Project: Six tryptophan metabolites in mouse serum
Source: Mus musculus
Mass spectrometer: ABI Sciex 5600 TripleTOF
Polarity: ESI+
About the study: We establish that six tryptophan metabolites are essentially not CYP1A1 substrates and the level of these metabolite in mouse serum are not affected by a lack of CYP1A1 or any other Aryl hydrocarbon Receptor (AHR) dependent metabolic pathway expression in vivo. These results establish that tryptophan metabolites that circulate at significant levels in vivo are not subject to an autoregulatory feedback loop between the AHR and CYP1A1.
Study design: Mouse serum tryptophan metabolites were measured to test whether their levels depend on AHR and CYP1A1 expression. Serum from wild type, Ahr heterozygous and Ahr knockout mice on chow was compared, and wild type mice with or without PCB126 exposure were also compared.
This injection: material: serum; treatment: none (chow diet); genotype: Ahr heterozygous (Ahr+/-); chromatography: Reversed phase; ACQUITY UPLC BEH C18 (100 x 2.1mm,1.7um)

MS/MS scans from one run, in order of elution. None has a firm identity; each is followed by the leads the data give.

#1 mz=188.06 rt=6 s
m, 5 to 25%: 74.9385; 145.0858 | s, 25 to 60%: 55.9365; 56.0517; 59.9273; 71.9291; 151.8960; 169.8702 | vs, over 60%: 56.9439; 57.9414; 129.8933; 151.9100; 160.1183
Likely inorganic or metal-containing ion. This scan alone may not settle the call. (p = 0.78)

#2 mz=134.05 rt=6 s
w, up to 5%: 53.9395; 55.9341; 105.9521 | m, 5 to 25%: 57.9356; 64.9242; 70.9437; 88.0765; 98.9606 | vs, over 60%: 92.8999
Likely inorganic or metal-containing ion. (p = 0.80)

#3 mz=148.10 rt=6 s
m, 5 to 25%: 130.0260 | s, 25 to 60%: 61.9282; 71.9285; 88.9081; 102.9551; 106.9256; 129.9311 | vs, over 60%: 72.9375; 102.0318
Likely inorganic or metal-containing ion. This scan alone may not settle the call. (p = 0.78) The spectrum may be mixed.

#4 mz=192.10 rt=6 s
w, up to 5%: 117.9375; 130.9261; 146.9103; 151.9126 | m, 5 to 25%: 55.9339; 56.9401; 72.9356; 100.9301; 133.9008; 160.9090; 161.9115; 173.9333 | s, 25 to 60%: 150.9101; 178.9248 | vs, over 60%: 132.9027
Likely inorganic or metal-containing ion. (p = 0.80) The spectrum may be mixed.

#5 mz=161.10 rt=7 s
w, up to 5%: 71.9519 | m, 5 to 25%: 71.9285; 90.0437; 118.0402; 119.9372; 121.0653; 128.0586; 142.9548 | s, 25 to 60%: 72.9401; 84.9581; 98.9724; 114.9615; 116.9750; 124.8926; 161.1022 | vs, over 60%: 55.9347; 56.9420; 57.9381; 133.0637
Likely inorganic or metal-containing ion. This scan alone may not settle the call. (p = 0.78)

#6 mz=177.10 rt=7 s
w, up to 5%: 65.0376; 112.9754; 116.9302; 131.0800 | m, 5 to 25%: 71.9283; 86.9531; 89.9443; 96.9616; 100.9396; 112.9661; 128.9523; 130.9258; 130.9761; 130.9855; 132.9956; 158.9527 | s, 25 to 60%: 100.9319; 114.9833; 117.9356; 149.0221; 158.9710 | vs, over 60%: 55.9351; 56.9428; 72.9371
Likely inorganic or metal-containing ion. (p = 0.80)

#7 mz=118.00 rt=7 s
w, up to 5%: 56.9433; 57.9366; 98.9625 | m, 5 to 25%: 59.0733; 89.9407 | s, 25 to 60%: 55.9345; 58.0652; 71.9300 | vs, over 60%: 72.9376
Likely inorganic or metal-containing ion. (p = 0.80)

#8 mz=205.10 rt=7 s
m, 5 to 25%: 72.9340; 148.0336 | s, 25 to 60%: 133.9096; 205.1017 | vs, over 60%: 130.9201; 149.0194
Likely inorganic or metal-containing ion. This scan alone may not settle the call. (p = 0.78)

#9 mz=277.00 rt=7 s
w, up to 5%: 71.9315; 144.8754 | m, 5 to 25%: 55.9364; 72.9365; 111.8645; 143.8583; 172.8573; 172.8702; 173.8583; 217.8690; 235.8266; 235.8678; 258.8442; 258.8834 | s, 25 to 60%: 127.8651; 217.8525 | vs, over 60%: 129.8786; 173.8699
Likely inorganic or metal-containing ion. This scan alone may not settle the call. (p = 0.78)

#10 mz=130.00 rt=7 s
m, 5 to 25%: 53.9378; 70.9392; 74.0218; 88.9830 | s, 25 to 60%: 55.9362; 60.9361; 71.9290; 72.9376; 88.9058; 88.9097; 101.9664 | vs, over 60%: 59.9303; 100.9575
Likely inorganic or metal-containing ion. (p = 0.80)

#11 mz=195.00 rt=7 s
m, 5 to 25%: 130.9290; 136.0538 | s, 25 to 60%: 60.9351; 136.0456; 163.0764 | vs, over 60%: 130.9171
Likely inorganic or metal-containing ion. This scan alone may not settle the call. (p = 0.78)

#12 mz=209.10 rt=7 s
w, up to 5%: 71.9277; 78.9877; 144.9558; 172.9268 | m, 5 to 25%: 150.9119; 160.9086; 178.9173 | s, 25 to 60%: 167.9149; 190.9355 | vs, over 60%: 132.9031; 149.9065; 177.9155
Likely inorganic or metal-containing ion. (p = 0.80)

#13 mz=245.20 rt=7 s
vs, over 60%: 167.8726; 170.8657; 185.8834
Likely inorganic or metal-containing ion. This scan alone may not settle the call. (p = 0.78)

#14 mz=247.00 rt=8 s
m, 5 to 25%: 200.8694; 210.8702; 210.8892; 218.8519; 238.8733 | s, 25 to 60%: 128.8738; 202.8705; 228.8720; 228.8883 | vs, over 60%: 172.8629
Likely inorganic or metal-containing ion. (p = 0.80)

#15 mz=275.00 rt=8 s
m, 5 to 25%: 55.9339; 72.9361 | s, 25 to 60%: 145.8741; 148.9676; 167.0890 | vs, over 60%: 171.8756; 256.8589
Likely inorganic or metal-containing ion. This scan alone may not settle the call. (p = 0.78)
